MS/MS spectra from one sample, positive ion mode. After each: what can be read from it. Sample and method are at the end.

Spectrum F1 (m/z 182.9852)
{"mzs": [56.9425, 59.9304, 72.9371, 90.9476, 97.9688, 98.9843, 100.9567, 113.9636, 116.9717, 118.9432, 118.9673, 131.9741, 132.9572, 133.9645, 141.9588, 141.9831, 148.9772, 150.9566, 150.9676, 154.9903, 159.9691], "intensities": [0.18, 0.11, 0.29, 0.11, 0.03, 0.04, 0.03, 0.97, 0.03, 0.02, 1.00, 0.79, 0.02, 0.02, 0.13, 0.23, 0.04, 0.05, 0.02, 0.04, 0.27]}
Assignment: Likely inorganic or metal-containing ion. tR 436 s.

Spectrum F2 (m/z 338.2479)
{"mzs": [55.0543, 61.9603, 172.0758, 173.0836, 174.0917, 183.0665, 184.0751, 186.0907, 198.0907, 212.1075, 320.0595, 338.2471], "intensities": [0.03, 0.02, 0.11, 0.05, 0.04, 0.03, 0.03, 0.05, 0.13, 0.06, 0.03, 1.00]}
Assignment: Assigned ions: 212.1075 C14H14NO+, 198.0907 C13H12NO+, 186.0907 C12H12NO+, 172.0758 C11H10NO+. Tentatively 1-methyl-2-trideca-1,3-dienylquinolin-4-one, CCCCCCCCCC=CC=Cc1cc(=O)c2ccccc2n1C or a related isomer (C23H31NO, [M+H]+). Class: Quinolines and derivatives. tR 463 s.
Possible structures for C23H31NO [M+H]+ (probability): 1-methyl-2-trideca-1,3-dienylquinolin-4-one, CCCCCCCCCC=CC=Cc1cc(=O)c2ccccc2n1C (57%); 1-methyl-7-trideca-2,4-dienylquinolin-4-one, CCCCCCCCC=CC=CCc1ccc2c(=O)ccn(C)c2c1 (8%); 1-prop-2-enyl-2-[(E)-undec-1-enyl]quinolin-4-one, C=CCn1c(C=CCCCCCCCCC)cc(=O)c2ccccc21 (3%); CCCCCCCC=CCC=CCc1[nH]c2ccccc2c(=O)c1C (in silico) (3%); something else (29%)

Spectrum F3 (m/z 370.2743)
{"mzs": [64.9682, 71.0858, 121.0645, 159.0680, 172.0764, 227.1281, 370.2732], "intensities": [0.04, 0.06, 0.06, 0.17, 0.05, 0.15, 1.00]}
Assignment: Ion formula probably C24H36NO2+. tR 487 s.

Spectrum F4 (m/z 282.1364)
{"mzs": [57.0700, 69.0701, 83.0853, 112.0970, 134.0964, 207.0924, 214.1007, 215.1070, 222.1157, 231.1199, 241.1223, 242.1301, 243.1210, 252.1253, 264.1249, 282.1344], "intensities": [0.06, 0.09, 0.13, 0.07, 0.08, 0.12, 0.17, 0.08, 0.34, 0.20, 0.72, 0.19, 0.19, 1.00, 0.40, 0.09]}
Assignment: Neutral losses: H2O to 264.1249, CH2O to 252.1253, C2H4O2 to 222.1157. Fragments with one fitting formula: 134.0964 C9H12N+, 83.0853 C6H11+, 69.0701 C5H9+. Formula: undetermined. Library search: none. tR 505 s.

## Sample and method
Sample origin: Pseudomonas aeruginosa
Instrument: Q Exactive
Preparation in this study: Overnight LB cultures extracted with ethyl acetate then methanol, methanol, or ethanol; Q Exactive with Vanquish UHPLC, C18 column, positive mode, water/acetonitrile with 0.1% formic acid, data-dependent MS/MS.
Sample metadata: medium: Lysogeny Broth (LB); material: culture; extract: ethanol; strain: isolate VVP8; health: cystic fibrosis clinical isolate
Data set: P aeruginosa specialized metabolome
